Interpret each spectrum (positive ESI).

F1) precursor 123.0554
(78.035,14) <C5H4N+>
(79.043,5)
(80.049,100) <C5H6N+>
(81.056,3)
(96.043,21) <C5H6NO+>
(123.055,95) <precursor>
-> [M+H]+ of C6H6N2O, probably Nicotinamide, NC(=O)c1cccnc1. Confidence 0.90. Retention time: 14 s.
Candidates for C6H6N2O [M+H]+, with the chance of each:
  Nicotinamide, NC(=O)c1cccnc1 (90%)
  something else (10%)

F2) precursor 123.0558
(78.027,9)
(80.018,7)
(80.050,57) <C5H6N+>
(81.052,8)
(96.044,7) <C5H6NO+>
(97.048,12)
(98.942,8)
(105.044,9) <C6H5N2+>
(111.903,10)
(123.056,100) <precursor>
-> [M+H]+ of C6H6N2O, probably Nicotinamide, NC(=O)c1cccnc1. Class: Pyridines and derivatives. This scan alone may not settle the call. Confidence 0.83. Retention time: 15 s.
Candidates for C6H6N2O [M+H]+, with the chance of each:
  Nicotinamide, NC(=O)c1cccnc1 (83%)
  something else (17%)

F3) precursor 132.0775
(87.055,18) <C3H7N2O+>
(87.079,8)
(90.055,100) <C3H8NO2+>
(114.065,6) <C4H8N3O+>
(132.077,60) <precursor>
-> [M+H]+ of C4H9N3O2, probably Creatine, CN(CC(=O)O)C(=N)N. This scan alone may not settle the call. Confidence 0.75. Retention time: 17 s.
Candidates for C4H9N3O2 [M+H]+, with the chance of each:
  Creatine, CN(CC(=O)O)C(=N)N (75%)
  something else (25%)

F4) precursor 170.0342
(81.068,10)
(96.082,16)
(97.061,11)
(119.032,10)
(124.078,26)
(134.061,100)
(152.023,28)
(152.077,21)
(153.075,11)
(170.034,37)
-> Losses from the precursor: H2O to 152.023. No confident formula. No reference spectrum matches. Retention time: 17 s.

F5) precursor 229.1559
(96.081,18) <C6H10N+>
(97.090,4)
(98.058,4)
(114.055,8) <C5H8NO2+>
(114.092,4) <C6H12NO+>
(116.070,4) <C5H10NO2+>
(124.078,4)
(142.087,60) <C7H12NO2+>
(170.084,5)
(229.157,100) <precursor>
-> [M]+ of C11H21N2O3; best candidate, uncertain: Tmap, CC(C(=O)N1CCCC1C(=O)[O-])[N+](C)(C)C. Confidence 0.68. Retention time: 17 s.
Candidates, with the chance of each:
  Tmap, CC(C(=O)N1CCCC1C(=O)[O-])[N+](C)(C)C as [M]+ (68%)
  C[N+](C)(C)CCC(=O)N1CCCC1C(=O)O as [M]+ (in silico) (3%)
  something else (29%)

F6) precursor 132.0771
(87.055,14) <C3H7N2O+>
(87.079,10)
(90.055,100) <C3H8NO2+>
(114.066,6) <C4H8N3O+>
(132.077,64) <precursor>
-> [M+H]+ of C4H9N3O2, probably Creatine, CN(CC(=O)O)C(=N)N. Class: Carboxylic acids and derivatives. Confidence 0.86. Retention time: 18 s.
Candidates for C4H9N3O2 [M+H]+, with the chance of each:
  Creatine, CN(CC(=O)O)C(=N)N (86%)
  something else (14%)

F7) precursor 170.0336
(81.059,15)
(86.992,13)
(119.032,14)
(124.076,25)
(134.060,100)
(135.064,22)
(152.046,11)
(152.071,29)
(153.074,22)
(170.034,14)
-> No confident formula. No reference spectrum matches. Retention time: 19 s.

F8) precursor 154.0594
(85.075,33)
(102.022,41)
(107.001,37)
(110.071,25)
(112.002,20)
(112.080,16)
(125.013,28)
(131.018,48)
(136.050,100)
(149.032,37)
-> Ion formula probably C4H9N3NaO2+. This scan alone may not settle the call. Some main peaks are unassigned, so the spectrum may be mixed. Retention time: 19 s.

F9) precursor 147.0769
(84.044,100) <C4H6NO+>
(84.081,53)
(101.069,4)
(102.056,5) <C4H8NO2+>
(130.050,13) <C5H8NO3+>
(130.087,4)
-> [M+H]+ of C5H10N2O3, probably Glutamine, NC(=O)CCC(N)C(=O)O. Confidence 0.87. Retention time: 19 s.
Candidates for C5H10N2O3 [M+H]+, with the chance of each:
  Glutamine, NC(=O)CCC(N)C(=O)O (87%)
  something else (13%)

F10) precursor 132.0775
(86.097,7)
(87.056,16) <C3H7N2O+>
(87.079,8)
(90.055,100) <C3H8NO2+>
(91.058,3)
(114.066,4)
(132.077,67) <precursor>
-> [M+H]+ of C4H9N3O2; best candidate, uncertain: Creatine, CN(CC(=O)O)C(=N)N. This scan alone may not settle the call. Confidence 0.66. Retention time: 21 s.
Candidates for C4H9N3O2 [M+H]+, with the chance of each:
  Creatine, CN(CC(=O)O)C(=N)N (66%)
  something else (34%)

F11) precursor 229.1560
(96.082,11) <C6H10N+>
(98.060,6) <C5H8NO+>
(114.053,6)
(142.087,65) <C7H12NO2+>
(143.086,5)
(174.987,11)
(181.996,3)
(184.013,7)
(186.009,4)
(229.156,100) <precursor>
-> Ion formula probably C11H21N2O3+. This scan alone may not settle the call. Confidence 0.71. Retention time: 21 s.

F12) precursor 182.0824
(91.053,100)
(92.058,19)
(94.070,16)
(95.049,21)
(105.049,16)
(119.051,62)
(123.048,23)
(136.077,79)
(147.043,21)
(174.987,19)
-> Composition C9H12NO3+; not identified further. This scan alone may not settle the call. Retention time: 26 s.

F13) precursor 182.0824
(91.054,100) <C7H7+ benzyl/tropylium>
(95.049,32) <C6H7O+>
(105.045,15)
(119.050,29) <C8H7O+>
(123.044,39) <C7H7O2+>
(136.077,31)
(147.045,17) <C9H7O2+>
(150.054,17) <C8H8NO2+>
(150.988,11)
(172.952,13)
-> [M+H]+ of C9H11NO3, probably Tyrosine, NC(Cc1ccc(O)cc1)C(=O)O. Class: Carboxylic acids and derivatives. Confidence 0.84. Retention time: 28 s.
Candidates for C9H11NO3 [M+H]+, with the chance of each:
  Tyrosine, NC(Cc1ccc(O)cc1)C(=O)O (84%)
  something else (16%)

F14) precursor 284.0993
(110.035,10) <C4H4N3O+>
(128.043,7)
(135.029,40)
(136.935,10)
(152.056,100) <C5H6N5O+>
(153.041,11) <C5H5N4O2+>
(174.987,14)
(184.016,18)
(188.926,8)
(214.958,10)
-> Likely formula C10H13N5O5 ([M+H]+, ion C10H14N5O5+). Confidence 0.90. Retention time: 28 s.
Candidates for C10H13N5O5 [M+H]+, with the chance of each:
  Guanosine, Nc1nc2c(ncn2C2OC(CO)C(O)C2O)c(=O)[nH]1 (10%)
  Crotonoside, Nc1nc(O)nc2c1ncn2C1OC(CO)C(O)C1O (3%)
  7-beta-Ribofuranosylguanine, Nc1nc2ncn(C3OC(CO)C(O)C3O)c2c(=O)[nH]1 (3%)
  something else (84%)

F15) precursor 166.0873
(79.055,7) <C6H7+>
(84.961,12)
(93.068,5)
(95.049,14) <C6H7O+>
(102.969,4)
(103.056,53) <C8H7+>
(105.045,7)
(120.081,100) <C8H10N+>
(121.084,6)
(123.047,5)
-> Ion formula probably C9H12NO2+. This scan alone may not settle the call. Confidence 0.57. Retention time: 32 s.
Candidates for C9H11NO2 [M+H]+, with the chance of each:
  Phenylalanine, NC(Cc1ccccc1)C(=O)O (49%)
  something else (51%)

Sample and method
Species: Mus musculus
MS platform: maXis
Study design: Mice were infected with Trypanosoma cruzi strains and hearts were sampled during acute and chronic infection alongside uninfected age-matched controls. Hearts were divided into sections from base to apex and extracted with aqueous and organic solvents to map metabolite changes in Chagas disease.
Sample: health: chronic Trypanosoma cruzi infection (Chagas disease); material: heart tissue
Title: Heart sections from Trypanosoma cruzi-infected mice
